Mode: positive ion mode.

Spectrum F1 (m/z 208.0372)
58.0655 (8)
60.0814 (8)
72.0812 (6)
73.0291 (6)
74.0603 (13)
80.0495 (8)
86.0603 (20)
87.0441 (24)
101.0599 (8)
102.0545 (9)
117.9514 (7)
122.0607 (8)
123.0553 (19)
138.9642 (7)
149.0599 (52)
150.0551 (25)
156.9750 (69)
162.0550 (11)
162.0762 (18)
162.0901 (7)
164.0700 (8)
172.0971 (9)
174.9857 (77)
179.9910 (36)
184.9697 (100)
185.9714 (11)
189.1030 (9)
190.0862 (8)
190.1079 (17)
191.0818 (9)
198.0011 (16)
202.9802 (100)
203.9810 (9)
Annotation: Composition C8H11KNO3+; not identified further. Another ion of the same compound would help confirm this. Much of the strong signal is not assigned to this ion. Retention 0.3 min.

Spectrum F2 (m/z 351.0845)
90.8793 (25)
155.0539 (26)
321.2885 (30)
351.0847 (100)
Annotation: Ion formula probably C18H16NaO6+. A better scan would help confirm this. Retention 3.0 min.

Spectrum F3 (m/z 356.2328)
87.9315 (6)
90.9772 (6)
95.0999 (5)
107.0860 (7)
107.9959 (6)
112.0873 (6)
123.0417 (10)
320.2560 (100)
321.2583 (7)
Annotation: Neutral losses: HCl to 320.2560. By mass alone: 112.0873 C5H10N3+, 107.0860 C8H11+. Formula: undetermined. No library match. Retention 6.3 min.

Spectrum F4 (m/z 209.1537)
55.0548 (6) [C4H7+]
59.0169 (6)
67.0547 (31) [C5H7+]
69.0704 (9) [C5H9+]
79.0543 (15) [C6H7+]
81.0701 (96) [C6H9+]
82.9453 (7)
83.0857 (16) [C6H11+]
91.0546 (6) [C7H7+]
93.0701 (41) [C7H9+]
95.0798 (10)
95.0855 (76) [C7H11+]
97.0650 (15) [C6H9O+]
105.0699 (6) [C8H9+]
107.0856 (48) [C8H11+]
109.1012 (21) [C8H13+]
111.0803 (10) [C7H11O+ (loss of C6H10O)]
117.9596 (100)
118.9676 (7)
121.1015 (13) [C9H13+ (loss of C4H8O2)]
131.0856 (29) [C10H11+ (loss of C3H10O2)]
135.9703 (37)
147.1166 (17) [C11H15+ (loss of C2H6O2)]
149.1327 (29) [C11H17+ (loss of C2H4O2)]
163.1112 (8) [C11H15O+ (loss of C2H6O)]
163.1482 (22) [C12H19+ (loss of CH2O2)]
173.1331 (55) [C13H17+ (loss of 2 H2O)]
182.8520 (9)
191.1438 (32) [C13H19O+ (loss of H2O)]
209.1541 (56) [precursor]
Annotation: Composition C13H21O2+; not identified further. Estimated probability 1.00. Retention 8.1 min.

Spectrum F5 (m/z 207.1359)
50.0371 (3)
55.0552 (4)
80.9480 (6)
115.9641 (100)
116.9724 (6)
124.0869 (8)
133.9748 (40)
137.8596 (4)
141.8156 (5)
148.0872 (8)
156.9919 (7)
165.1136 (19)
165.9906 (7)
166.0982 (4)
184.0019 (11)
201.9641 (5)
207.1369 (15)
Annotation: By mass alone: 165.1136 C8H13N4+, 148.0872 C8H10N3+, 124.0869 C6H10N3+. Formula: undetermined. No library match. Retention 8.9 min.

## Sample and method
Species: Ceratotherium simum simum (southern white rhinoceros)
Acquired on: Q Exactive
Preparation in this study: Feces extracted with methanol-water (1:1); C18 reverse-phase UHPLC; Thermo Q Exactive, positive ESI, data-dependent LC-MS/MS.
This injection: extract: methanol-water (1:1); sex: female; setting: zoo; material: feces; health: healthy; latitude and longitude as deposited: 32.88 N, 117.23 W; method: C18 reverse phase, positive ESI, Q Exactive
Data set: SD Zoo - Rhino fecal samples 2019
